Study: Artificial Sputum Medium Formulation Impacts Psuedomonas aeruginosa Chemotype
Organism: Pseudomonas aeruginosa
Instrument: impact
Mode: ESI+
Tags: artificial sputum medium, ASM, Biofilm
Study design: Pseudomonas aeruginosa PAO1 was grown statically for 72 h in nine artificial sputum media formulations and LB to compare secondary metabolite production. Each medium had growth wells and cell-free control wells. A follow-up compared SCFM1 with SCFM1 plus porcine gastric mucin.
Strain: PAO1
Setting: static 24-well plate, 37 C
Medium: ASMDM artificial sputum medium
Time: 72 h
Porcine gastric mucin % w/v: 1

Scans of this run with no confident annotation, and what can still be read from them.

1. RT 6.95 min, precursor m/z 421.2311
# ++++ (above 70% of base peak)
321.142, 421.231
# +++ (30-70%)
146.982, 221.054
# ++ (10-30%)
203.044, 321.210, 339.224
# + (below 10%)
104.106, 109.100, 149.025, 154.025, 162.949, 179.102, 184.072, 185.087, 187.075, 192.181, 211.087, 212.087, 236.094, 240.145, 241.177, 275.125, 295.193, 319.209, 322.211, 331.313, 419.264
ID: Tentatively Tri(butoxyethyl)phosphate, CCCCOCCOP(=O)(OCCOCCCC)OCCOCCCC (C18H39O7P, [M+Na]+). Class: Organic phosphoric acids and derivatives. (p = 0.58).
Ranked candidates for C18H39O7P [M+Na]+: Tri(butoxyethyl)phosphate, CCCCOCCOP(=O)(OCCOCCCC)OCCOCCCC 0.65 | none of these 0.35
Peak formulas, by exact mass: 146.982: C2H5NaO4P+ | 184.072: C9H12O4+• | 203.044: C6H13NaO4P+ | 221.054: C6H15NaO5P+ | 241.177: C12H26NaO3+ | 275.125: C9H24O7P+ | 321.142: C12H27NaO6P+ | 421.231: C18H39NaO7P+ precursor

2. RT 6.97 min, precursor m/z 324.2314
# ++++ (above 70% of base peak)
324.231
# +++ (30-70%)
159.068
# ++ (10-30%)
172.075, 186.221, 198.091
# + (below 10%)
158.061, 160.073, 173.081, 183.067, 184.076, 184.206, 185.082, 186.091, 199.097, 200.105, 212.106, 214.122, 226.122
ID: Tentative composition C22H30NO+. (p = 0.67).
Peak formulas, by exact mass: 159.068: C10H9NO+• | 172.075: C11H10NO+ | 184.076: C12H10NO+ | 186.091: C12H12NO+ | 198.091: C13H12NO+ | 212.106: C14H14NO+ | 324.231: C22H30NO+ precursor

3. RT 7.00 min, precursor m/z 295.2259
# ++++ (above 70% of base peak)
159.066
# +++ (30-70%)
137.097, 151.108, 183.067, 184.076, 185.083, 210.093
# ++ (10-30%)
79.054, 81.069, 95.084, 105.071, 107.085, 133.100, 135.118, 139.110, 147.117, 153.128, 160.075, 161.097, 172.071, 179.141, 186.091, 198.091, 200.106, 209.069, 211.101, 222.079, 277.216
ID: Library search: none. No confident formula. Losses from the precursor: H2O to 277.216. By mass alone: 147.117 C11H15+, 133.100 C10H13+, 107.085 C8H11+, 79.054 C6H7+.

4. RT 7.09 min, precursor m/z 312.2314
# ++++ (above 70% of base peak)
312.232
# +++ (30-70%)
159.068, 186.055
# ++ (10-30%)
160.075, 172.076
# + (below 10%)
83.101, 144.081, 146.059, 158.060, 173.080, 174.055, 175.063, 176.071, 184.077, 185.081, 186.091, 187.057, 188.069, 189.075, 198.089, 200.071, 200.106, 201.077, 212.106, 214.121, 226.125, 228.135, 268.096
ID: Ion C21H30NO+, likely [M+H]+ of C21H29NO; structure open. (p = 0.75).
Ranked candidates for C21H29NO [M+H]+: CCCCCCCCC=CCCc1cc(=O)c2ccccc2[nH]1 (in silico) 0.08 | 2-(3'-(2'-hexylcyclopropyl)propyl)-4-hydroxyquinoline, CCCCCCC1CC1CCCc1cc(=O)c2ccccc2[nH]1 0.08 | none of these 0.84
Peak formulas, by exact mass: 144.081: C10H10N+ | 146.059: C9H8NO+ | 158.060: C10H8NO+ | 159.068: C10H9NO+• | 160.075: C10H10NO+ | 172.076: C11H10NO+ | 186.091: C12H12NO+ | 200.106: C13H14NO+ | 212.106: C14H14NO+ | 214.121: C14H16NO+ | 312.232: C21H30NO+ precursor

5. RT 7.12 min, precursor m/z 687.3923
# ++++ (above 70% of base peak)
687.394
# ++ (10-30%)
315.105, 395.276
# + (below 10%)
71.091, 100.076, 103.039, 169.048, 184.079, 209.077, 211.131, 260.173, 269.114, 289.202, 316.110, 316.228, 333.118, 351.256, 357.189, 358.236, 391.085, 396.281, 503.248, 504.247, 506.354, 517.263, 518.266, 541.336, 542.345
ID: Ion C33H60NaO13+, likely [M+Na]+ of C33H60O13; structure open. (p = 0.84).
Ranked candidates for C33H60O13 [M+Na]+: CCCCCCCCC(CC(=O)O)OC(=O)CC(CCCCCCC)OC1OC(C)C(O)C(O)C1OC1OC(C)C(O)C(O)C1O (in silico) 0.08 | CCCCCCCC(CC(=O)OC)OC(=O)CC(CCCCCCC)OC1OC(C)C(O)C(O)C1OC1OC(C)C(O)C(O)C1O (in silico) 0.03 | none of these 0.89
Peak formulas, by exact mass: 169.048: C8H9O4+ | 333.118: C14H21O9+ | 503.248: C24H39O11+ | 542.345: C29H50O9+• | 687.394: C33H60NaO13+ precursor

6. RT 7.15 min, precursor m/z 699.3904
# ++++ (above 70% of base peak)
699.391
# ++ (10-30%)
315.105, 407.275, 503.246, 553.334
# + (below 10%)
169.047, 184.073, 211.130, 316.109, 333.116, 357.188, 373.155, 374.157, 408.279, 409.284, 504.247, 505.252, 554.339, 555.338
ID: Ion C34H60NaO13+, likely [M+Na]+ of C34H60O13; structure open. (p = 0.99).
Ranked candidates for C34H60O13 [M+Na]+: CCCCCCCC=CC(CC(=O)O)OC(=O)CC(CCCCCCC)OC1OC(C)C(O)C(O)C1OC1OC(C)C(O)C(O)C1O (in silico) 0.12 | none of these 0.88
Peak formulas, by exact mass: 211.130: C10H20NaO3+ | 553.334: C28H50NaO9+ | 699.391: C34H60NaO13+ precursor

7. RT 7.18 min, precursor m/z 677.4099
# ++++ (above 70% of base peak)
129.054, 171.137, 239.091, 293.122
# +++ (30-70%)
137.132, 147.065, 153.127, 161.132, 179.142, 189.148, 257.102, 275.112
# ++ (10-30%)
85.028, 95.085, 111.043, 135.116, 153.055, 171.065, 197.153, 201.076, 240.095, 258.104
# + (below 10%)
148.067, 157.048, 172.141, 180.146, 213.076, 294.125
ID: Ion C34H61O13+, likely [M+H]+ of C34H60O13; structure open. Class: Fatty Acyls. (p = 0.81).
Ranked candidates for C34H60O13 [M+H]+: CCCCCCCC=CC(CC(=O)O)OC(=O)CC(CCCCCCC)OC1OC(C)C(O)C(O)C1OC1OC(C)C(O)C(O)C1O (in silico) 0.10 | CCCCCC=CCCC(CC(=O)OC(CCCCCCC)CC(=O)O)OC1OC(C)C(O)C(O)C1OC1OC(C)C(O)C(O)C1O 0.03 | none of these 0.87
Peak formulas, by exact mass: 85.028: C4H5O2+ | 95.085: C7H11+ | 111.043: C6H7O2+ | 129.054: C6H9O3+ | 135.116: C10H15+ | 137.132: C10H17+ | 147.065: C6H11O4+ | 153.055: C8H9O3+ | 153.127: C10H17O+ | 157.048: C7H9O4+ | 161.132: C12H17+ | 171.065: C8H11O4+ | 171.137: C10H19O2+ | 179.142: C12H19O+ | 189.148: C10H21O3+ | 197.153: C12H21O2+ | 213.076: C10H13O5+ | 239.091: C12H15O5+ | 257.102: C12H17O6+ | 275.112: C12H19O7+ | 293.122: C12H21O8+

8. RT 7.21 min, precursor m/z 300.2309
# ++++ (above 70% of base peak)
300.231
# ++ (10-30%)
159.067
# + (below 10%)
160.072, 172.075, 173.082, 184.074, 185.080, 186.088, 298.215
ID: Tentatively 2-Undecyl-4(1H)-quinolinone, CCCCCCCCCCCc1cc(=O)c2ccccc2[nH]1 or a related isomer (C20H29NO, [M+H]+). (p = 0.68).
Ranked candidates for C20H29NO [M+H]+: 2-Undecyl-4(1H)-quinolinone, CCCCCCCCCCCc1cc(=O)c2ccccc2[nH]1 0.68 | none of these 0.32
Peak formulas, by exact mass: 159.067: C10H9NO+• | 172.075: C11H10NO+ | 173.082: C11H11NO+• | 300.231: C20H30NO+ precursor

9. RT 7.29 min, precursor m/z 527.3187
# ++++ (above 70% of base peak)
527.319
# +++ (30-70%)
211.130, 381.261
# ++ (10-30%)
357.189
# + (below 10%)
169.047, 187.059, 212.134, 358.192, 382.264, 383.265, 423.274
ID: [M+Na]+ of C26H48O9; probably Rha-C10-C10, CCCCCCCC(CC(=O)O)OC(=O)CC(CCCCCCC)OC1OC(C)C(O)C(O)C1O or a near isomer. Class: Fatty Acyls. (p = 0.81).
Ranked candidates for C26H48O9 [M+Na]+: Rha-C10-C10, CCCCCCCC(CC(=O)O)OC(=O)CC(CCCCCCC)OC1OC(C)C(O)C(O)C1O 0.81 | none of these 0.19
Peak formulas, by exact mass: 169.047: C6H10NaO4+ | 187.059: C8H11O5+ | 211.130: C10H20NaO3+ | 381.261: C20H38NaO5+ | 527.319: C26H48NaO9+ precursor

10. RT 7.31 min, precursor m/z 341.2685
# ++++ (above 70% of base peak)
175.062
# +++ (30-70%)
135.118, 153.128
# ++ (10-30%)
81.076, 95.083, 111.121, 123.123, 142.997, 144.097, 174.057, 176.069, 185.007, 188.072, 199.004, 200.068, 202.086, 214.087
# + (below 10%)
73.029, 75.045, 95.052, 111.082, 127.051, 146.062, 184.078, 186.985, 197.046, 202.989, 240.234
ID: Tentative composition C20H37O4+. Much of the strong signal is not assigned to this ion.

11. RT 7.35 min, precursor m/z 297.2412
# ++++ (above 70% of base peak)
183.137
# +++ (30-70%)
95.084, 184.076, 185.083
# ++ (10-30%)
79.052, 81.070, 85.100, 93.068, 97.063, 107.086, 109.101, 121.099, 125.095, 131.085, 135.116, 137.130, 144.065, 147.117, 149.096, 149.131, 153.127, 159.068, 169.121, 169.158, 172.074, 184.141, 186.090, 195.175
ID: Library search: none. No confident formula. By mass alone: 135.116 C10H15+, 109.101 C8H13+, 85.100 C6H13+, 81.070 C6H9+.

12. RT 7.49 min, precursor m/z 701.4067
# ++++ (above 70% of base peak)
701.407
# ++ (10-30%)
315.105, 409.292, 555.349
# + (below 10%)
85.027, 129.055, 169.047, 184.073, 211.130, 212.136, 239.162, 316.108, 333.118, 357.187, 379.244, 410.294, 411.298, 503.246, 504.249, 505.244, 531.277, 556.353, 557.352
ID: Tentatively CCCCCCCCCC(CC(=O)O)OC(=O)CC(CCCCCCC)OC1OC(C)C(O)C(O)C1OC1OC(C)C(O)C(O)C1O or a related isomer (C34H62O13, [M+Na]+). (p = 0.52).
Ranked candidates for C34H62O13 [M+Na]+: CCCCCCCCCC(CC(=O)O)OC(=O)CC(CCCCCCC)OC1OC(C)C(O)C(O)C1OC1OC(C)C(O)C(O)C1O 0.38 | none of these 0.62
Peak formulas, by exact mass: 169.047: C6H10NaO4+ | 211.130: C10H20NaO3+ | 333.118: C14H21O9+ | 555.349: C28H52NaO9+ | 701.407: C34H62NaO13+ precursor

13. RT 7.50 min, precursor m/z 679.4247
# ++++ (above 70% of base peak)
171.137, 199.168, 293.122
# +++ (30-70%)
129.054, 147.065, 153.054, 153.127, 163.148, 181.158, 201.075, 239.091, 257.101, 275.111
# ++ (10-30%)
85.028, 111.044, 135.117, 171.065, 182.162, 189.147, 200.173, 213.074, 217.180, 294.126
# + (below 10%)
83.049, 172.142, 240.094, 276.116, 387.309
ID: Tentatively CCCCCCCCCC(CC(=O)OC(CCCCCCC)CC(=O)O)OC1OC(C)C(O)C(O)C1OC1OC(C)C(O)C(O)C1O or a related isomer (C34H62O13, [M+H]+). (p = 0.52).
Ranked candidates for C34H62O13 [M+H]+: CCCCCCCCCC(CC(=O)OC(CCCCCCC)CC(=O)O)OC1OC(C)C(O)C(O)C1OC1OC(C)C(O)C(O)C1O 0.18 | CCCCCCCCCC(CC(=O)O)OC(=O)CC(CCCCCCC)OC1OC(C)C(O)C(O)C1OC1OC(C)C(O)C(O)C1O 0.14 | none of these 0.68
Peak formulas, by exact mass: 83.049: C5H7O+ | 85.028: C4H5O2+ | 111.044: C6H7O2+ | 129.054: C6H9O3+ | 135.117: C10H15+ | 147.065: C6H11O4+ | 153.054: C8H9O3+ | 153.127: C10H17O+ | 163.148: C12H19+ | 171.065: C8H11O4+ | 171.137: C10H19O2+ | 181.158: C12H21O+ | 189.147: C10H21O3+ | 199.168: C12H23O2+ | 201.075: C9H13O5+ | 213.074: C10H13O5+ | 217.180: C12H25O3+ | 239.091: C12H15O5+ | 257.101: C12H17O6+ | 275.111: C12H19O7+ | 293.122: C12H21O8+ | 387.309: C22H43O5+

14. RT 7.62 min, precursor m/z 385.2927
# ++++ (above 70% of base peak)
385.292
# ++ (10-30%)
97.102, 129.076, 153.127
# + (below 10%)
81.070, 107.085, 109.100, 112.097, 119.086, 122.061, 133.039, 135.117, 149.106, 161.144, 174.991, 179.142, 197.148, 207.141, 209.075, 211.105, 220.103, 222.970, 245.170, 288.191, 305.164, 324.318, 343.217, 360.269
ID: Tentative composition C22H41O5+. This scan alone may not settle the call.

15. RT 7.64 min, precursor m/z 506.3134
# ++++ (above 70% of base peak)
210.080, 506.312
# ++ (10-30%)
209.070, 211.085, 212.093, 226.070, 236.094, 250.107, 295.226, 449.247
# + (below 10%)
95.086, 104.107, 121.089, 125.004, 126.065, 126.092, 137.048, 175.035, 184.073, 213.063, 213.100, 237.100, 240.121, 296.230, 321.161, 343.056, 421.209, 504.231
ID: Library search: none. No confident formula. By mass alone: 104.107 C5H14NO+, 95.086 C7H11+.
